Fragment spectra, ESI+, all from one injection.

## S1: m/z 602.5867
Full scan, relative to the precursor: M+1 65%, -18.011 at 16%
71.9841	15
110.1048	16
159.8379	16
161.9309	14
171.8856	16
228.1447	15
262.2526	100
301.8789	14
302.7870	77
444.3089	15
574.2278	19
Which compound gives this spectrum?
A weak lead: Cer 40:2;O2, C40H77NO3, [M+H-H2O]+. Much of the strong signal is not assigned to this ion. Eluted at 960 s. Energy setting: 30.

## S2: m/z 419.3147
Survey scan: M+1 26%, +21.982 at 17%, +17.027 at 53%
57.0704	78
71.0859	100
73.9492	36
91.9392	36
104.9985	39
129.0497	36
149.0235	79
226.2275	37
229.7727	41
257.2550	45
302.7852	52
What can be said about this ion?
Tentatively Diisononyl phthalate, CC(C)CCCCCCOC(=O)c1ccccc1C(=O)OCCCCCCC(C)C or a related isomer (C26H42O4, [M+H]+). Eluted at 956 s. Energy setting: 30.

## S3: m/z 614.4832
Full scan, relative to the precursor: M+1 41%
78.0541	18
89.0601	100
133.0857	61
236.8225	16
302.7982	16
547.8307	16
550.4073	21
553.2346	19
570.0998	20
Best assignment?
Best ion formula, uncertain: C31H68NO10+. Eluted at 960 s. Energy setting: 30.
Peak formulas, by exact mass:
  133.0857 C6H13O3+
  89.0601 C4H9O2+
Chance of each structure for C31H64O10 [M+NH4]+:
  CCCCCCCCCCCCCOCCOCCOCCOCCOCCOCCOCCOCCOCCO, p=0.16
  not listed, p=0.84

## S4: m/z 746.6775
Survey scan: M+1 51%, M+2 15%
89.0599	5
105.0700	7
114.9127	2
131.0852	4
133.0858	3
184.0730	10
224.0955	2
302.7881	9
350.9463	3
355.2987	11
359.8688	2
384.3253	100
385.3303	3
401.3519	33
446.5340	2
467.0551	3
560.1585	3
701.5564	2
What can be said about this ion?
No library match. Tentative formulas, best first: C44H93NO5P+ (score 0.39, explains 50%). Eluted at 958 s. Energy setting: 30.

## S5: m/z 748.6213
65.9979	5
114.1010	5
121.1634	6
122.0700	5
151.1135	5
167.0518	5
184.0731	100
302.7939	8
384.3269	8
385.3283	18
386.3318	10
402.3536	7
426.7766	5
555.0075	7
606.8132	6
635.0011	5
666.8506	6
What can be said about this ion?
A weak lead: PC O-34:0, C42H86NO7P, [M+H]+. A better scan would help confirm this. The spectrum may be mixed. Eluted at 959 s. Energy setting: 30.
Peak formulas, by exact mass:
  384.3269 C26H42NO+
  184.0731 C5H15NO4P+
  65.9979 C3NO+

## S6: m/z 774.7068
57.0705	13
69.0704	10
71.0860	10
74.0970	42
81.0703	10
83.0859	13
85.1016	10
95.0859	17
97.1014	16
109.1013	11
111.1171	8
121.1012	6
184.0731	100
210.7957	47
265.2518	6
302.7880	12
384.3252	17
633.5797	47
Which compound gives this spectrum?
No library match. No formula scored well. The spectrum may be mixed. Eluted at 959 s. Energy setting: 30.

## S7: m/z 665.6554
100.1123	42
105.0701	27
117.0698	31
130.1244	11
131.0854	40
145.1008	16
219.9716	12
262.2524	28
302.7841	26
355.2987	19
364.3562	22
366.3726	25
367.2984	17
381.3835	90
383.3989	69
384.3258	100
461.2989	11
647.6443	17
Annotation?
Best ion formula, uncertain: C42H85N2O3+. The spectrum may be mixed. Eluted at 957 s. Energy setting: 30.

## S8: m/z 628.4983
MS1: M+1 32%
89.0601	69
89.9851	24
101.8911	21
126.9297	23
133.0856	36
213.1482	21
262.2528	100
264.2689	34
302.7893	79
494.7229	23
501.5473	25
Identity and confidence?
Best ion formula, uncertain: C32H70NO10+. Eluted at 959 s. Energy setting: 30.
Peak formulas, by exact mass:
  264.2689 C18H34N+
  262.2528 C18H32N+
  213.1482 C12H21O3+
  133.0856 C6H13O3+
  89.0601 C4H9O2+

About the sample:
Mass spectrometer: Thermo Q Exactive HF-X Orbitrap
Preparation in this study: Cells treated 24 h, MTBE/methanol lipid extraction with SPLASH LIPIDOMIX internal standard; reversed phase C30 LC, Q Exactive HF-X, polarity switching, MS 200-1400 m/z.
Method: data-dependent MS2, positive mode
Run type: pooled QC
This injection: chromatography: Reversed phase; Thermo Accucore C30 (150 x 2.1mm,2.6um); material: Hep3B Cells
Project: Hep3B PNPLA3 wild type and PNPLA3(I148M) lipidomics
